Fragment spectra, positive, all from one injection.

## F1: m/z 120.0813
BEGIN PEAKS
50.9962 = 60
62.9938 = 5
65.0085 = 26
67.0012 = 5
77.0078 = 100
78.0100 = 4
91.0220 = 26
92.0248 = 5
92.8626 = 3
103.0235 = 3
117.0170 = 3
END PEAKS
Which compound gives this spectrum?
Ion formula probably C8H10N+. This scan alone may not settle the call. Some main peaks are unassigned, so the spectrum may be mixed. Eluted at 1.4 min.

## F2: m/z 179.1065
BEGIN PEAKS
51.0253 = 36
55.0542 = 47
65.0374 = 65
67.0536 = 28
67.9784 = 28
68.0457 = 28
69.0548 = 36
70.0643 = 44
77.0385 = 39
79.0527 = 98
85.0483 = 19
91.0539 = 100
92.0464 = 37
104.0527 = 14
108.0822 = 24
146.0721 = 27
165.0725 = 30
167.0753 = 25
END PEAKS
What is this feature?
Small ions: 77.0385 C6H5+, 70.0643 C4H8N+, 55.0542 C4H7+. Eluted at 1.4 min.

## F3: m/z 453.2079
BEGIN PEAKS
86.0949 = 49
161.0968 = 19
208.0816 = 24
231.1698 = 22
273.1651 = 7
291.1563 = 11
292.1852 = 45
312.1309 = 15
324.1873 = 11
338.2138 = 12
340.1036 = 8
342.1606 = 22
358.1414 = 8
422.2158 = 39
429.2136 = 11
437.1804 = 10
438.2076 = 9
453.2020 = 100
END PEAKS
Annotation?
Mass differences fit C6H10O5 to 291.1563. Small ions: 86.0949 C5H12N+. Eluted at 1.4 min.

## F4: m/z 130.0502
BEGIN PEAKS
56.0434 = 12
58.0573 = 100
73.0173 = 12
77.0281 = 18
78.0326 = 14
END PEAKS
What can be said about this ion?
Ion formula probably C5H8NO3+. This scan alone may not settle the call. Some main peaks are unassigned, so the spectrum may be mixed. Eluted at 1.5 min.

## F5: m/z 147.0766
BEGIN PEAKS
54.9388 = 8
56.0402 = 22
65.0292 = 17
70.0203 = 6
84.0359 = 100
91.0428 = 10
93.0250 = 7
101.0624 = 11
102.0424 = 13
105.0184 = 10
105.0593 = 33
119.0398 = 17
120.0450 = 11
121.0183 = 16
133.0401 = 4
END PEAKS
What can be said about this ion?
The ion is C5H11N2O3+. This scan alone may not settle the call. Some main peaks are unassigned, so the spectrum may be mixed. Eluted at 1.5 min.

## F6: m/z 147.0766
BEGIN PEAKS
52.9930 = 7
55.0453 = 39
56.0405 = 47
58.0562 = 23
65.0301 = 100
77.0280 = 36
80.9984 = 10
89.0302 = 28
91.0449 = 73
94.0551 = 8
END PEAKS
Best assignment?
The ion is C5H11N2O3+. This scan alone may not settle the call. Some main peaks are unassigned, so the spectrum may be mixed. Eluted at 1.5 min.

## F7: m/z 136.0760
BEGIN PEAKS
55.0408 = 7
65.0253 = 7
79.9279 = 4
81.0595 = 8
81.9243 = 3
91.0408 = 100
92.0435 = 7
93.0590 = 4
94.0256 = 8
94.0509 = 8
95.0702 = 4
96.0616 = 5
108.0658 = 7
109.0499 = 3
109.0640 = 4 C7H9O+ loss of HCN
119.0346 = 59
120.0340 = 4
121.0499 = 18
END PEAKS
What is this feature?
The ion is C8H10NO+. This scan alone may not settle the call. Eluted at 1.5 min.

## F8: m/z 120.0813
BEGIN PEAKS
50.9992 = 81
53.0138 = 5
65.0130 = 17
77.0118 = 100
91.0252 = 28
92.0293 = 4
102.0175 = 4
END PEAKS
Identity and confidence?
Ion formula probably C8H10N+. This scan alone may not settle the call. Some main peaks are unassigned, so the spectrum may be mixed. Eluted at 1.5 min.

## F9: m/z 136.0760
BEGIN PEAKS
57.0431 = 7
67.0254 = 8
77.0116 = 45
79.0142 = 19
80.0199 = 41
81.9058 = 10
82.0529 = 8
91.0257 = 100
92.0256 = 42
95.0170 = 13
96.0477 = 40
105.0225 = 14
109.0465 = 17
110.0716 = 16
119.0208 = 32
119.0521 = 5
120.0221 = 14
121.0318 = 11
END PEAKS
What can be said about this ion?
The ion is C8H10NO+. This scan alone may not settle the call. Some main peaks are unassigned, so the spectrum may be mixed. Eluted at 1.5 min.

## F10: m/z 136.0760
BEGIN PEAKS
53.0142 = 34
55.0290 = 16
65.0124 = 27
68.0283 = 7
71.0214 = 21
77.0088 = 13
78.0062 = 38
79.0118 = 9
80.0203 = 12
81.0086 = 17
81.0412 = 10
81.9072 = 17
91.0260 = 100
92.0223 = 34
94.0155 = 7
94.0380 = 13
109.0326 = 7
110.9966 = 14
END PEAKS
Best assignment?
The ion is C8H10NO+. This scan alone may not settle the call. Some main peaks are unassigned, so the spectrum may be mixed. Eluted at 1.5 min.

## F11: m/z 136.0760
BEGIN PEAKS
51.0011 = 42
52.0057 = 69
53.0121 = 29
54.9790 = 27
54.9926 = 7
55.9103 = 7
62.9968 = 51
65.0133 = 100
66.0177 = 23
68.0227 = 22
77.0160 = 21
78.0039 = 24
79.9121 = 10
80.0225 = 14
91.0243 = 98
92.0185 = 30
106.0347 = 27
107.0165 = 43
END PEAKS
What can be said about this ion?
Ion formula probably C8H10NO+. This scan alone may not settle the call. Some main peaks are unassigned, so the spectrum may be mixed. Eluted at 1.5 min.

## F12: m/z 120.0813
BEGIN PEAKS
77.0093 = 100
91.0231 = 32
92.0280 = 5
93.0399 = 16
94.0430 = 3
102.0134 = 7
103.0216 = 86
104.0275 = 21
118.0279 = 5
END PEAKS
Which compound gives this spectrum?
Ion formula probably C8H10N+. Some main peaks are unassigned, so the spectrum may be mixed. Eluted at 1.5 min.

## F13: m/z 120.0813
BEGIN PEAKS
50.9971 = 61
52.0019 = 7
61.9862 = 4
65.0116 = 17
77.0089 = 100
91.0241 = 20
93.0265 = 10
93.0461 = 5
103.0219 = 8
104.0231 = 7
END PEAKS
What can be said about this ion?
Ion formula probably C8H10N+. This scan alone may not settle the call. Some main peaks are unassigned, so the spectrum may be mixed. Eluted at 1.5 min.

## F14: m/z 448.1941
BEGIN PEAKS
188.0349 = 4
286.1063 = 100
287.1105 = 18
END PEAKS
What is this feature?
Tentative formulas, best first: C23H30NO8+ (95% of fragment height); C21H31NNaO8+ (100% of fragment height). Under C23H30NO8+: main product ions: 286.1063 C16H16NO4+, 188.0349 C10H6NO3+. Eluted at 1.5 min.

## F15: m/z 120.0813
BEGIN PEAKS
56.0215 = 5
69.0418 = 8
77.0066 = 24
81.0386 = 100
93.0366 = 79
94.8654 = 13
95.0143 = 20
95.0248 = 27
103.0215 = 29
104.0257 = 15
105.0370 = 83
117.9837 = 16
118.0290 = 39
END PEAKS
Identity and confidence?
Ion formula probably C8H10N+. This scan alone may not settle the call. Eluted at 1.5 min.

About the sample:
Organism or sample type: Antarctic bacteria
Instrument: Agilent QTOF
Treatment: untreated control
Medium: CGA
Study: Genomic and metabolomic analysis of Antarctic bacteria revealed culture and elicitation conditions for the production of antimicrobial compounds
